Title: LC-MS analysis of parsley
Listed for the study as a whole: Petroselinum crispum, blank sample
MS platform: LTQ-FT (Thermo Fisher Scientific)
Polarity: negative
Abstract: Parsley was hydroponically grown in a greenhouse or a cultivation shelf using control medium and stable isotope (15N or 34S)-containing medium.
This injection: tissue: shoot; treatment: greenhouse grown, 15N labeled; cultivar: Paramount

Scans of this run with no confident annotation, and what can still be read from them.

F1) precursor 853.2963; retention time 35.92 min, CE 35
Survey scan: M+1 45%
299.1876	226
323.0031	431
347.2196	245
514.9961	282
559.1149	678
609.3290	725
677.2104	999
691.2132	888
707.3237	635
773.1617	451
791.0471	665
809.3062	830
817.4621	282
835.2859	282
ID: Neutral losses: H2O to 835.2859, CO2 to 809.3062. No confident formula. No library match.

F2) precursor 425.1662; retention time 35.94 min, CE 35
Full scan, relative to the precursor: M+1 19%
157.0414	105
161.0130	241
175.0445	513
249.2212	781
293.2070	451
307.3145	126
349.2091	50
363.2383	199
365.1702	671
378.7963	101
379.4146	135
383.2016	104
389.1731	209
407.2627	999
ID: Ion formula probably C17H29O12-. This scan alone may not settle the call. Much of the strong signal is not assigned to this ion.

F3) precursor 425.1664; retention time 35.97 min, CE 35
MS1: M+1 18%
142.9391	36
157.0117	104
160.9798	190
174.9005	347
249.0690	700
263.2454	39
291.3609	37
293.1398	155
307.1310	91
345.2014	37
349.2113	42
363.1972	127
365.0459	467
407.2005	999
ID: Ion formula probably C17H29O12-. This scan alone may not settle the call. Much of the strong signal is not assigned to this ion.

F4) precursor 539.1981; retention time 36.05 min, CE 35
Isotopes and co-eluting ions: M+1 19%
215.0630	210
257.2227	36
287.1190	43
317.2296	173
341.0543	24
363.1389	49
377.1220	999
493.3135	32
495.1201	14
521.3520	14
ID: Ranked ion formulas (unconfirmed): C30H30F3N2O2S-, score 0.45. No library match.

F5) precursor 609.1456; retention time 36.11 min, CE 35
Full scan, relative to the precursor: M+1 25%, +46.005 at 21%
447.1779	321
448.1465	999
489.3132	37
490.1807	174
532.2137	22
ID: The ion is C27H29O16-. This scan alone may not settle the call. Much of the strong signal is not assigned to this ion.

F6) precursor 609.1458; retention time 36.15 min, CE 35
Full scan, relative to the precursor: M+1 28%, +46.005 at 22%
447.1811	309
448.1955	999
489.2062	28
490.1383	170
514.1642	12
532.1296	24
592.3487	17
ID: The ion is C27H29O16-. This scan alone may not settle the call. Much of the strong signal is not assigned to this ion.

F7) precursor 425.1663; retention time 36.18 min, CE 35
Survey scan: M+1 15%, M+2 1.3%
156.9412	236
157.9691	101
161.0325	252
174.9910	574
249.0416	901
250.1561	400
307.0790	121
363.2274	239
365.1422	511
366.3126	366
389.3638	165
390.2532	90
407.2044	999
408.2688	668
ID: Ion formula probably C17H29O12-. This scan alone may not settle the call. Much of the strong signal is not assigned to this ion.

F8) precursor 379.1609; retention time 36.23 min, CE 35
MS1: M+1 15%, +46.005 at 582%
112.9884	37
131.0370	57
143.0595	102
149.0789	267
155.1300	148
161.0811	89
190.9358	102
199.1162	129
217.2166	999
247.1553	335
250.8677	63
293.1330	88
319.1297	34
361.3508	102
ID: Ion formula probably C16H27O10-. Another ion of the same compound would help confirm this. Much of the strong signal is not assigned to this ion.

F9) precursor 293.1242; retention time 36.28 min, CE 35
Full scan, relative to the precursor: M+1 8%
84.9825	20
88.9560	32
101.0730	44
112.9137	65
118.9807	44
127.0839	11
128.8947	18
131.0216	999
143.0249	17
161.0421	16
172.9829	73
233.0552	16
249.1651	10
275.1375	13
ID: Ranked ion formulas (unconfirmed): C13H17N4O4-, score 0.11. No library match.

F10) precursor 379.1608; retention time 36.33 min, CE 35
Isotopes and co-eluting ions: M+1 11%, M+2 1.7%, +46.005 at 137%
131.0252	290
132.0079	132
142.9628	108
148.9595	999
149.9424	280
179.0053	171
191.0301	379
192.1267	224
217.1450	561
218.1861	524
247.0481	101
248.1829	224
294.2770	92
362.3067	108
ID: Ion formula probably C16H27O10-. Another ion of the same compound would help confirm this. Much of the strong signal is not assigned to this ion.

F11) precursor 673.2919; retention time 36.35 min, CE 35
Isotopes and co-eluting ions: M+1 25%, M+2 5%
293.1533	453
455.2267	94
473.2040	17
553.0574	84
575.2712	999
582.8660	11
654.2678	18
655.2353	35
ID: Ranked ion formulas (unconfirmed): C32H51O11P2-, score 0.42. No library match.

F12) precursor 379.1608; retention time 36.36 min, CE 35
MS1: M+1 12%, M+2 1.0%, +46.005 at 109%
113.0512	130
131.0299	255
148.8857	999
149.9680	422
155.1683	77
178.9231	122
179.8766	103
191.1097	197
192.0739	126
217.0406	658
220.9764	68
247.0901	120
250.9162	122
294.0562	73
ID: Ion formula probably C16H27O10-. Another ion of the same compound would help confirm this. Much of the strong signal is not assigned to this ion.

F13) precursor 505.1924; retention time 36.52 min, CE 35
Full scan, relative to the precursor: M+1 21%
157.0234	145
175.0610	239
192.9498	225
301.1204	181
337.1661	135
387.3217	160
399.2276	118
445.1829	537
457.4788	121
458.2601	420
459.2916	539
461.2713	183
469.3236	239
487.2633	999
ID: Ion formula probably C22H33O13-. Much of the strong signal is not assigned to this ion.

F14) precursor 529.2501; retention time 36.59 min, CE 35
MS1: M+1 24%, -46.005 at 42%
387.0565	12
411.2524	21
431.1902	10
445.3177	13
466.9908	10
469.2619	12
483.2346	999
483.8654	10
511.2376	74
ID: Ranked ion formulas (unconfirmed): C35H33N2O3-, score 0.81. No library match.

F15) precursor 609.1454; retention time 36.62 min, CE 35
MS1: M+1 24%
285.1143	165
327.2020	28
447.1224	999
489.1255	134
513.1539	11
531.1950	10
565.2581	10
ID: Ion formula probably C27H29O16-. Much of the strong signal is not assigned to this ion.
